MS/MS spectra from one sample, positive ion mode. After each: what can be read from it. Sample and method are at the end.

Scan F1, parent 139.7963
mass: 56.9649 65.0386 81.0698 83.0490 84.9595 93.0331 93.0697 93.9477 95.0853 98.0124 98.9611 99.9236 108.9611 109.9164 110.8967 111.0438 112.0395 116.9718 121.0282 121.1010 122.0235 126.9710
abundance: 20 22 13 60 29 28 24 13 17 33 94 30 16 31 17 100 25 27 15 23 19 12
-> Unknown. RT 328 s.

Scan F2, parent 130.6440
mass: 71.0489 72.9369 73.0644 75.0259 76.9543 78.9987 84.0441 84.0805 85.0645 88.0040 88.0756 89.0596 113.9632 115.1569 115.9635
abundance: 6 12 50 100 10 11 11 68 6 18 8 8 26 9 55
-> Not annotated. RT 328 s.

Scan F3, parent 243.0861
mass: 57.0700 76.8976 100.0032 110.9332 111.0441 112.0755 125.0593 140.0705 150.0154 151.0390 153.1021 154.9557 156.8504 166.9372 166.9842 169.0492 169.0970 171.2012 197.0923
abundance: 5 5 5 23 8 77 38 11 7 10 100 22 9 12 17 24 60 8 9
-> The ion is C11H15O6+. This scan alone may not settle the call. Much of the strong signal is not assigned to this ion. RT 331 s.

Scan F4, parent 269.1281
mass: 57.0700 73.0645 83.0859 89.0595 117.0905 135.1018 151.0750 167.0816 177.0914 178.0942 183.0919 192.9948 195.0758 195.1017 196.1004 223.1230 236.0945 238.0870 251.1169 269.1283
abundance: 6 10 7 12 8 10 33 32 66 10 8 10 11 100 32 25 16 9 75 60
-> Neutral losses: H2O to 251.1169, CH2O2 to 223.1230. Small ions: 135.1018 C6H15O3+, 83.0859 C6H11+, 57.0700 C4H9+. RT 334 s.

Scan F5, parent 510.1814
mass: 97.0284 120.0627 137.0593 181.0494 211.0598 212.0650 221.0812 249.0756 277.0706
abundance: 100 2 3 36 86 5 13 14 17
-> [M+NH4]+ of C20H28O14; a weak lead is COc1cc(C(=O)OCC2(O)COC(OCC3OC(O)C(O)C(O)C3O)C2O)cc(OC)c1O or something close to it. (p = 0.51). RT 337 s.
Possible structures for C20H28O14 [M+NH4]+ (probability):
- COc1cc(C(=O)OCC2(O)COC(OCC3OC(O)C(O)C(O)C3O)C2O)cc(OC)c1O: 0.41
- none of these: 0.59
Peak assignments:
- 277.0706: C14H13O6+
- 249.0756: C13H13O5+
- 221.0812: C12H13O4+
- 211.0598: C10H11O5+
- 181.0494: C9H9O4+
- 97.0284: C5H5O2+

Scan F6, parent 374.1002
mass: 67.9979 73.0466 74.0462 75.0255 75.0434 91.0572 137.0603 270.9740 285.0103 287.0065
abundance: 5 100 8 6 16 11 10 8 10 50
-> Likely metal adduct ion. (p = 0.53). RT 338 s.

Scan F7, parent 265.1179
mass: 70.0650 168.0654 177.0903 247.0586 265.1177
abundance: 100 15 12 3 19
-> Ion C13H17N2O4+, likely [M+H]+ of C13H16N2O4; structure open. (p = 0.89). RT 347 s.
Peak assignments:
- 265.1177: C13H17N2O4+ (precursor)
- 177.0903: C11H13O2+ (C2H4N2O2 lost)
- 168.0654: C8H10NO3+ (C5H7NO lost)
- 70.0650: C4H8N+

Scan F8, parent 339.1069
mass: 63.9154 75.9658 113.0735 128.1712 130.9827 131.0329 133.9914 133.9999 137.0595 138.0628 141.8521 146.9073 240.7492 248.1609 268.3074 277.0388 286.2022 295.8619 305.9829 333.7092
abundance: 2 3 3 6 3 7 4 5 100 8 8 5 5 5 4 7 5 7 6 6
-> Ion formula probably C14H20NaO8+. This ion alone may not settle the call. (p = 0.72). RT 348 s.
Peak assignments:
- 137.0595: C8H9O2+
- 131.0329: C5H7O4+

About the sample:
The study covers: Aspergillaceae sp., Meruliaceae sp.
Acquired on: Q Exactive Plus
Material: unwetted wood shavings
Extract: 50/50 methanol/water
Title: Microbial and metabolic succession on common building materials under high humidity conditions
